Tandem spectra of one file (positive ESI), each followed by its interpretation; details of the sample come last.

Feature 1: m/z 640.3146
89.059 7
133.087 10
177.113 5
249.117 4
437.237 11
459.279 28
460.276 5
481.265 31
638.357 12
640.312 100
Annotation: Neutral losses: C8H13NO5 to 437.237. By mass alone: 89.059 C4H9O2+. Possible markers: 89.059 (polyethylene glycol unit). RT = 2.6 min

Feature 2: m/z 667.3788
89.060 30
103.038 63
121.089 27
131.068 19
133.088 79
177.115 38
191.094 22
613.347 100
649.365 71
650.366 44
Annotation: Neutral losses: 3 H2O to 613.347. By mass alone: 89.060 C4H9O2+. Possible markers: 89.060 (polyethylene glycol unit). RT = 3.1 min

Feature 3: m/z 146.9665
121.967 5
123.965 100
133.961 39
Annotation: Likely inorganic or metal-containing ion. (p = 0.80). RT = 10.2 min

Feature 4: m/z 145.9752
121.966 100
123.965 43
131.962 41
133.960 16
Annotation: Likely inorganic or metal-containing ion. (p = 0.80). RT = 10.5 min

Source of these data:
Species: Homo sapiens
Instrument: maXis
Study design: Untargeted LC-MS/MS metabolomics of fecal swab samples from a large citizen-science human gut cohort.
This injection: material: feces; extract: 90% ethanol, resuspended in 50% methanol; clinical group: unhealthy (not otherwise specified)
Study: AmericanGut3K dataset
Keywords: Fecal
Accession: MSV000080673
